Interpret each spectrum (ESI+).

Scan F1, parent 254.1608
195.1125,100 C10H15N2O2+ (loss of CH5N3)
254.1608,85 precursor
194.1286,17 C10H16N3O+ (loss of CH4N2O)
167.1177,10 C9H15N2O+ (loss of C2H5N3O)
237.1343,6 C11H17N4O2+ (loss of NH3)
125.0708,4
98.0599,3
What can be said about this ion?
[M+H]+ of C11H19N5O2; a weak lead is Verpacamide A, NC(N)=NCCCC1NC(=O)C2CCCN2C1=O or something close to it. Class: Carboxylic acids and derivatives. Eluted at 0.5 min.
Chance of each structure for C11H19N5O2 [M+H]+: Verpacamide A, NC(N)=NCCCC1NC(=O)C2CCCN2C1=O, p=0.60; something else, p=0.40

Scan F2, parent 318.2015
86.0964,100 C5H12N+
185.1647,78 C10H21N2O+
213.1596,26 C11H21N2O2+
219.1339,10 C9H19N2O4+ (loss of C5H9NO)
201.1231,8 C9H17N2O3+
300.1907,4
229.1180,3
205.0817,3
Which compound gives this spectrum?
[M+H]+ of C14H27N3O5; a weak lead is Ile-Ser-Val, CCC(C)C(N)C(=O)NC(CO)C(=O)NC(C(=O)O)C(C)C or something close to it. Class: Polypeptides. Eluted at 0.5 min.

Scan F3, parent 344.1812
116.0705,100 C5H10NO2+
201.1232,49 C9H17N2O3+
229.1182,33 C10H17N2O4+
102.0549,15 C4H8NO2+
227.1026,12 C10H15N2O4+
181.0970,9 C9H13N2O2+
209.0920,8 C10H13N2O3+
118.0861,7 C5H12NO2+
84.0444,6 C4H6NO+
183.1127,4 C9H15N2O2+
173.1285,2
What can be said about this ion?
[M+H]+ of C15H25N3O6; a weak lead is Val-Glu-Pro, CC(C)C(N)C(=O)NC(CCC(=O)O)C(=O)N1CCCC1C(=O)O or something close to it. Class: Carboxylic acids and derivatives. Eluted at 0.6 min.
Chance of each structure for C15H25N3O6 [M+H]+: Val-Glu-Pro, CC(C)C(N)C(=O)NC(CCC(=O)O)C(=O)N1CCCC1C(=O)O, p=0.64; Glu-Val-Pro, CC(C)C(NC(=O)C(N)CCC(=O)O)C(=O)N1CCCC1C(=O)O, p=0.07; something else, p=0.29

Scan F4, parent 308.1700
195.1126,100 C10H15N2O2+
308.1711,92 precursor
167.1178,17 C9H15N2O+
125.0709,7 C6H9N2O+
98.0600,5 C5H8NO+
166.0974,3
Which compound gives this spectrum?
Ion C14H22N5O3+, likely [M+H]+ of C14H21N5O3; structure open. Eluted at 0.6 min.

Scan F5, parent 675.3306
675.3306,100 precursor
241.1294,51
112.0869,22 C5H10N3+
269.1241,15
658.3045,9 C27H44N7O12+ (loss of NH3)
140.0816,8 C6H10N3O+
86.0965,8 C5H12N+
157.1084,7 C6H13N4O+
546.2876,7 C22H40N7O9+
199.1075,7 C9H15N2O3+
227.1026,7
215.1392,6 C10H19N2O3+
226.1187,5 C10H16N3O3+
286.1503,5
528.2775,4
529.2610,4
259.0922,4
84.0445,4 C4H6NO+
102.0549,4 C4H8NO2+
241.0824,4
115.0866,3 C5H11N2O+
258.1562,3 C10H20N5O3+
382.2081,3
243.1335,3
197.1277,3 C10H17N2O2+
252.0985,3
500.2829,2
371.2394,2
511.2506,2
483.2575,2
130.0498,2
181.0966,2
148.0605,2
354.2125,2
274.1391,2
191.0814,1
What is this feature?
Ion C27H47N8O12+, likely [M+H]+ of C27H46N8O12; structure open. Class: Polypeptides. Eluted at 0.6 min.
Chance of each structure for C27H46N8O12 [M+H]+: CCC(C)C(NC(=O)C(CCC(=O)O)NC(=O)C(N)CCCNC(=N)N)C(=O)NC(CCC(=O)O)C(=O)NC(CCC(=O)O)C(=O)O (in silico), p=0.09; CC(C)CC(NC(=O)C(CCC(=O)O)NC(=O)C(N)CCCN=C(N)N)C(=O)NC(CCC(=O)O)C(=O)NC(CCC(=O)O)C(=O)O, p=0.08; something else, p=0.83

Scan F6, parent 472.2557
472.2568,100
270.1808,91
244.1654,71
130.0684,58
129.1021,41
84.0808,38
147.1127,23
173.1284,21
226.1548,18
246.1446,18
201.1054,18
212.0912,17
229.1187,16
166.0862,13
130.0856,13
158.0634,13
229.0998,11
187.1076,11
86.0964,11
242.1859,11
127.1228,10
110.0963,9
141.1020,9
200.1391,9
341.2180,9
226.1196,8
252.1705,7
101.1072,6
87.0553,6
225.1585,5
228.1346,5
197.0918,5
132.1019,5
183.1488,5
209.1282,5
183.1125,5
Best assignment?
Fragments with one fitting formula: 147.1127 C6H15N2O2+, 127.1228 C7H15N2+, 110.0963 C7H12N+, 101.1072 C5H13N2+, 87.0553 C3H7N2O+, 86.0964 C5H12N+, 84.0808 C5H10N+. Possible markers: 84.0808 (lysine or pipecolate immonium). Eluted at 0.6 min.

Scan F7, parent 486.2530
245.1129,100 C10H17N2O5+
86.0964,44 C5H12N+
131.1178,18 C6H15N2O+
242.1497,10 C11H20N3O3+
225.1233,6 C11H17N2O3+
208.0962,5 C11H14NO3+
148.0602,4
129.1021,3
84.0808,3
Which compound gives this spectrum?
Tentative composition C21H36N5O8+. Eluted at 0.6 min.

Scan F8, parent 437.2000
203.1024,100 C8H15N2O4+
156.0768,98 C6H10N3O2+
110.0713,95 C5H8N3+
86.0965,29 C5H12N+
136.0756,26 C8H10NO+
207.1128,16 C11H15N2O2+
322.1870,7
304.1759,4 C14H26NO6+
391.2086,4
235.1218,4
419.2026,4
93.0446,3
185.0925,3
83.0604,3
269.1610,3
95.0605,3
219.1338,2
116.0704,2
253.1289,2
254.1491,2
84.0447,2
Annotation?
Ion C20H29N4O7+, likely [M+H]+ of C20H28N4O7; structure open. This scan alone may not settle the call. Eluted at 0.7 min.
Chance of each structure for C20H28N4O7 [M+H]+: CC(NC(=O)C(N)Cc1ccc(O)cc1)C(=O)N1CCCC1C(=O)NC(CO)C(=O)O (in silico), p=0.10; something else, p=0.90

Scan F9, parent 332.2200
86.0965,100 C5H12N+
185.1647,62 C10H21N2O+
213.1596,22 C11H21N2O2+
215.1391,10 C10H19N2O3+
201.1230,7 C9H17N2O3+
197.1282,6 C10H17N2O2+
219.1339,5 C9H19N2O4+
243.1337,5 C11H19N2O4+ (loss of C4H11NO)
90.0549,5 C3H8NO2+
201.0868,5 C8H13N2O4+
120.0655,5 C4H10NO3+
199.1439,4
314.2064,3
102.0549,3
84.0444,3
Best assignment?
[M+H]+ of C15H29N3O5; a weak lead is Leu-Val-Thr, CC(C)CC(N)C(=O)NC(C(=O)NC(C(=O)O)C(C)O)C(C)C or something close to it. Class: Polypeptides. Eluted at 0.7 min.
Chance of each structure for C15H29N3O5 [M+H]+: Leu-Val-Thr, CC(C)CC(N)C(=O)NC(C(=O)NC(C(=O)O)C(C)O)C(C)C, p=0.09; Val-Leu-Thr, CC(C)CC(NC(=O)C(N)C(C)C)C(=O)NC(C(=O)O)C(C)O, p=0.05; Ile-Val-Thr, CCC(C)C(N)C(=O)NC(C(=O)NC(C(=O)O)C(C)O)C(C)C, p=0.04; something else, p=0.82

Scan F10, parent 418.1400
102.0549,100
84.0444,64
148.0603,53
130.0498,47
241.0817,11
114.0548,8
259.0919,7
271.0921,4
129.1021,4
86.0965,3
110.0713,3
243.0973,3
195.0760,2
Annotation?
Fragments with one fitting formula: 130.0498 C5H8NO3+, 114.0548 C5H8NO2+, 102.0549 C4H8NO2+, 84.0444 C4H6NO+. Possible markers: 84.0444 (glutamate or glutamine fragment). Tentative formulas, best first: C23H20N3O5+ 0.44. Eluted at 0.7 min.

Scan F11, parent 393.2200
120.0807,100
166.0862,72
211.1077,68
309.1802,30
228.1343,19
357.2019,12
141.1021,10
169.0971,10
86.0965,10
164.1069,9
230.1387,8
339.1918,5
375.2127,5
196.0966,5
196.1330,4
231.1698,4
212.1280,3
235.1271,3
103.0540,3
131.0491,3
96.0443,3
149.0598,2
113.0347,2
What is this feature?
Fragments with one fitting formula: 120.0807 C8H10N+, 86.0965 C5H12N+. Possible markers: 120.0807 (phenylalanine immonium). Eluted at 0.7 min.

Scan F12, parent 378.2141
235.1553,100 C12H19N4O+
234.1237,43 C12H16N3O2+
263.1500,21 C13H19N4O2+
122.0712,14 C6H8N3+
378.2135,12 precursor
110.0713,9 C5H8N3+
265.1293,8 C12H17N4O3+
98.0964,5 C6H12N+
155.1177,5 C8H15N2O+
281.1602,4 C13H21N4O3+ (loss of C5H7NO)
190.1336,4 C11H16N3+
95.0604,4
116.0705,3
124.0869,3
168.0768,3
179.0926,2
Identity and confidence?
Tentative composition C18H28N5O4+. Eluted at 0.8 min.

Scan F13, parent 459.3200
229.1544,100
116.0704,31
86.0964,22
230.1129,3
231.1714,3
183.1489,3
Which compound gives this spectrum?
Fragments with one fitting formula: 116.0704 C5H10NO2+, 86.0964 C5H12N+. Possible markers: 86.0964 (leucine or isoleucine immonium). Tentative formulas, best first: C27H43N2O4+ 0.37. Eluted at 0.8 min.

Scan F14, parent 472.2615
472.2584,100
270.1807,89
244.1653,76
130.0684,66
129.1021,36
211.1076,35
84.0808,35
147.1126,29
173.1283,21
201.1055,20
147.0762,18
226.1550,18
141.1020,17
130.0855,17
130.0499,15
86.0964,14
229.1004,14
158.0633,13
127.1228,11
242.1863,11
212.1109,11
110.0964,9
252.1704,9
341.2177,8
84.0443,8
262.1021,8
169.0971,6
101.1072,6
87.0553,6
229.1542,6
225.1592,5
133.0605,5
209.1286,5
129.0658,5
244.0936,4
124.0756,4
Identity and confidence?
Fragments with one fitting formula: 147.1126 C6H15N2O2+, 147.0762 C5H11N2O3+, 130.0499 C5H8NO3+, 129.0658 C5H9N2O2+, 127.1228 C7H15N2+, 110.0964 C7H12N+, 101.1072 C5H13N2+, 87.0553 C3H7N2O+, 86.0964 C5H12N+, 84.0808 C5H10N+, 84.0443 C4H6NO+. Possible markers: 86.0964 (leucine or isoleucine immonium), 84.0808 (lysine or pipecolate immonium). Tentative formulas, best first: C26H38N3O3S+ 0.09. Eluted at 0.8 min.

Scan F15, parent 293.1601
219.1602,100 C12H19N4+ (loss of C2H2O3)
247.1548,57 C13H19N4O+ (loss of CH2O2)
293.1600,41 precursor
139.1227,18 C8H15N2+
83.0604,18 C4H7N2+
247.1083,13 C13H15N2O3+ (loss of CH6N2)
221.1759,12 C12H21N4+ (loss of C2O3)
275.1495,12 C14H19N4O2+ (loss of H2O)
137.1071,11 C8H13N2+
130.0649,10 C9H8N+
136.0867,9 C7H10N3+
201.1018,8 C12H13N2O+ (loss of C2H8N2O2)
95.0602,8 C5H7N2+
134.0711,7 C7H8N3+
158.0599,6 C10H8NO+
265.1654,6 C13H21N4O2+ (loss of CO)
202.1336,4 C12H16N3+ (loss of C2H5NO3)
204.1492,3
124.0867,3
149.0820,3
163.1228,3
231.1604,2
120.0555,2
Which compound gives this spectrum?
Ion formula C14H21N4O3+; adduct and structure open. Class: Carboxylic acids and derivatives. This scan alone may not settle the call. Eluted at 0.9 min.

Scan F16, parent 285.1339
285.1339,100 precursor
110.0711,67 C5H8N3+
212.1180,31 C13H14N3+ (loss of C2H3NO2)
257.1392,17 C14H17N4O+ (loss of CO)
166.0609,17 C7H8N3O2+
120.0806,17 C8H10N+
268.1075,10 C15H14N3O2+ (loss of NH3)
83.0604,5 C4H7N2+
82.0526,4
138.0660,3
240.1129,3
224.1180,2
130.0650,2
93.0446,1
Which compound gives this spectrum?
[M+H]+ of C15H16N4O2; probably CYCLO(-HIS-PHE), O=C1NC(Cc2cnc[nH]2)C(=O)NC1Cc1ccccc1 or a near isomer. Class: Carboxylic acids and derivatives. Eluted at 0.9 min.
Chance of each structure: CYCLO(-HIS-PHE), O=C1NC(Cc2cnc[nH]2)C(=O)NC1Cc1ccccc1 as [M+H]+, p=0.71; Phe-his, NC(Cc1ccccc1)C(=O)NC(Cc1cnc[nH]1)C(=O)O as [M+H-H2O]+, p=0.09; something else, p=0.20

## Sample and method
Organism: Bacillus cereus
Instrument: Q Exactive
Study design: Bacillus cereus AH187 wild type and mutant strains were grown on solid LB medium for 48 h. The design compares mutants with the wild type by untargeted mass spectrometry.
Preparation in this study: Solid LB culture, 48 h; LC-MS/MS on a Q Exactive.
Sample: strain: AH187; medium: LB agar; genotype: cesD mutant; time: 48 h
Title: Baccereus
